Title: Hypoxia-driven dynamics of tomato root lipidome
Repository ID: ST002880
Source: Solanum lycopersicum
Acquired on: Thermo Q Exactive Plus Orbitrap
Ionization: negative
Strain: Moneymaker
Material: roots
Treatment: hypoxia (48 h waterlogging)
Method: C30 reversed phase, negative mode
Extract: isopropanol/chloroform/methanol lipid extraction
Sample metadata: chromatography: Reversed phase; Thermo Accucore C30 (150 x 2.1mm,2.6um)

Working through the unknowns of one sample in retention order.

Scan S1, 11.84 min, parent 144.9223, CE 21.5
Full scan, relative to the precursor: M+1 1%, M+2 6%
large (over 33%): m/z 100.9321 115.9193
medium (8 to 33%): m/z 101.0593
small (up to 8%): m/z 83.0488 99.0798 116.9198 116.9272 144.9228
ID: Reads as inorganic or metal-containing ion.

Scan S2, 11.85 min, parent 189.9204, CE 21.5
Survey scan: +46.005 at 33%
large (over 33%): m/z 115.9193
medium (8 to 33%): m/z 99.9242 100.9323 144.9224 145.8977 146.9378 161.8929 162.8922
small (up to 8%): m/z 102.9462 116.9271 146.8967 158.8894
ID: Reads as inorganic or metal-containing ion.

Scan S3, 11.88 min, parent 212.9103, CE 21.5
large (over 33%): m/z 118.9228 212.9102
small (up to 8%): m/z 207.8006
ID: Reads as inorganic or metal-containing ion. A better scan would help confirm this.

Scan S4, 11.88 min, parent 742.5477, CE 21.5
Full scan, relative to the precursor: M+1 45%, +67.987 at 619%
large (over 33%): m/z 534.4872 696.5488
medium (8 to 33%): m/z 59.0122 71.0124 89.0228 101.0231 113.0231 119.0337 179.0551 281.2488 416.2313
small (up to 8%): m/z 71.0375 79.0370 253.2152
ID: Composition C41H76NO10-; not identified further.

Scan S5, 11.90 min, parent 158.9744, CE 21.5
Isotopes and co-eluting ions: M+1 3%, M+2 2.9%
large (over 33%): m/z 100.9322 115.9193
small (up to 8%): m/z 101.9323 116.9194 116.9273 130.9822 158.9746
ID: Reads as inorganic or metal-containing ion.

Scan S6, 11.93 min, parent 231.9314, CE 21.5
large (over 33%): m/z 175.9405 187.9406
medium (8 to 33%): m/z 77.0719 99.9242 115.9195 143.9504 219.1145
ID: Reads as inorganic or metal-containing ion.

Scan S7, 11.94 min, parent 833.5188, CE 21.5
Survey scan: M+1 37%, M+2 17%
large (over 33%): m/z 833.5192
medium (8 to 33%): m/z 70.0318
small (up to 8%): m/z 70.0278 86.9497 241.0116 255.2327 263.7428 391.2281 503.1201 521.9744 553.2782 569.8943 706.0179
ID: Best ion formula, uncertain: C43H78O13P-.

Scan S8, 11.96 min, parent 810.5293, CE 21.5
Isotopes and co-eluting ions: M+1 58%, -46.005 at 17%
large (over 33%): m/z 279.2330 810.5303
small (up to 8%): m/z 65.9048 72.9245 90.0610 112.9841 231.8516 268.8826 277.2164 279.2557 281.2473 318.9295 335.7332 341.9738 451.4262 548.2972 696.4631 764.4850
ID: Best ion formula, uncertain: C44H77NO10P-. Class: Glycerophospholipids.
Peak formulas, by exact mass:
- 277.2164 C18H29O2-
- 279.2330 C18H31O2-
- 764.4850 C42H71NO9P- (loss of C2H6O)
- 810.5303 C44H77NO10P- (precursor)

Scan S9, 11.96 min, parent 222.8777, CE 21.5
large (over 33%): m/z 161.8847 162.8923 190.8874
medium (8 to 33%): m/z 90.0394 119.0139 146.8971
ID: Reads as inorganic or metal-containing ion.

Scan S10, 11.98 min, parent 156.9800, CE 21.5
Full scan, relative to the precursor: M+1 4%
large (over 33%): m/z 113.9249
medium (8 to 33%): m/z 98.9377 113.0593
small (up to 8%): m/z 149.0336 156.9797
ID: Reads as inorganic or metal-containing ion.

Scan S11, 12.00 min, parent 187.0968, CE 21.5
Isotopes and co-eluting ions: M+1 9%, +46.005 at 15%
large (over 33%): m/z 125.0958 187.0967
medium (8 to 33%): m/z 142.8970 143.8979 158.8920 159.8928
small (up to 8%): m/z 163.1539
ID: Reads as inorganic or metal-containing ion. A better scan would help confirm this.

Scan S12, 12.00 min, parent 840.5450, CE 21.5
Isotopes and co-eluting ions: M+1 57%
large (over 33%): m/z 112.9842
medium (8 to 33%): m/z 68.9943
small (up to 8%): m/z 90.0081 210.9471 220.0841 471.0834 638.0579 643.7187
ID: Best ion formula, uncertain: C43H79NNaO13-. Another ion of the same compound would help confirm this.

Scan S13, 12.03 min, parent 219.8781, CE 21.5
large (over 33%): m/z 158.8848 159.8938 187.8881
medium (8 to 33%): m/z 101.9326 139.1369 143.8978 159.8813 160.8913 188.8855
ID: Reads as inorganic or metal-containing ion.

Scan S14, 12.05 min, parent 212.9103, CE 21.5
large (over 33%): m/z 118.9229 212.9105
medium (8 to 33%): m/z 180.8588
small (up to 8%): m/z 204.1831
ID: Reads as inorganic or metal-containing ion. A better scan would help confirm this.

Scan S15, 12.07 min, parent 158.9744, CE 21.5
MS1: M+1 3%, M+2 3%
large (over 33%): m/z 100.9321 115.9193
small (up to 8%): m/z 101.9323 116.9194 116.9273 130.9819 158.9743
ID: Reads as inorganic or metal-containing ion.

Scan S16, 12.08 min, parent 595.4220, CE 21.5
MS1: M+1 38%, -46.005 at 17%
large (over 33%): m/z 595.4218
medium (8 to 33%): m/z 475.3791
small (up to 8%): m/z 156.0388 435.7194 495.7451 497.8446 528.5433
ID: Best ion formula, uncertain: C34H59O8-. A better scan would help confirm this.
Peak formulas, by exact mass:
- 475.3791 C30H51O4- (loss of C4H8O4)
- 595.4218 C34H59O8- (precursor)

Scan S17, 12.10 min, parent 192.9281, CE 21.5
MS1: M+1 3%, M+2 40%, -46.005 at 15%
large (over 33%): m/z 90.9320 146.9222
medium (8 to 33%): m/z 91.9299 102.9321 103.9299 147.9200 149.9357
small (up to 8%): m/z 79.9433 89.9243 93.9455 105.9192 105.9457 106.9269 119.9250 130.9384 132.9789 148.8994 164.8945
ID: Reads as inorganic or metal-containing ion.

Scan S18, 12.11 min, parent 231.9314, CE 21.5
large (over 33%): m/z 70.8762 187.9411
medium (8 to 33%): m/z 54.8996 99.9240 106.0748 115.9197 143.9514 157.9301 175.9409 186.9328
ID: Reads as inorganic or metal-containing ion.

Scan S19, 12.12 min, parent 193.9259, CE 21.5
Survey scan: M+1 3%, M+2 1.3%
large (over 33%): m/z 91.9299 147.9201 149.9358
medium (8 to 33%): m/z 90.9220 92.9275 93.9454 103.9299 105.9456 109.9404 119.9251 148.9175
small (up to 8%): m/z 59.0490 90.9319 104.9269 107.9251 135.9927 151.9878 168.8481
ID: Reads as inorganic or metal-containing ion.

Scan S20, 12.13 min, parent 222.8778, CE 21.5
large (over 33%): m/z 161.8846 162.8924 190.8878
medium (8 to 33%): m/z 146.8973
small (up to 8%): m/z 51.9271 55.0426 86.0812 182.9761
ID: Reads as inorganic or metal-containing ion.

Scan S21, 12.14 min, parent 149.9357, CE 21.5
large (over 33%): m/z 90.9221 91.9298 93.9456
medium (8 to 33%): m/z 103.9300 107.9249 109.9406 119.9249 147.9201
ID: Reads as inorganic or metal-containing ion.

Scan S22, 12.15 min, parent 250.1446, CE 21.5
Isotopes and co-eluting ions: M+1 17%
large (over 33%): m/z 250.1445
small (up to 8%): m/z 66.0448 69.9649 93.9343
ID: Reads as inorganic or metal-containing ion. A better scan would help confirm this.

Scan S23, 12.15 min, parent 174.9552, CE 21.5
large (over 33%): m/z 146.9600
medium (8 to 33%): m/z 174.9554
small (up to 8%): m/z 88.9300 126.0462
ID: Reads as inorganic or metal-containing ion. A better scan would help confirm this.

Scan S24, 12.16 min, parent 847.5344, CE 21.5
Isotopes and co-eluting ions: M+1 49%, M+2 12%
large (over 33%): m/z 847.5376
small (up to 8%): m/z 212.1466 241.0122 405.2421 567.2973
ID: Ion C44H80O13P-, likely [M-H]- of C44H81O13P; structure open. Class: Glycerophospholipids.
Peak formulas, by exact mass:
- 241.0122 C6H10O8P-
- 405.2421 C20H38O6P-
- 847.5376 C44H80O13P- (precursor)

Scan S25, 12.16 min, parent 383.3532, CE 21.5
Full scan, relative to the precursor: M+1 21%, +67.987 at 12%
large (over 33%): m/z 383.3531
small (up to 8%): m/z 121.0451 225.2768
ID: Composition C24H47O3-; not identified further. A better scan would help confirm this.
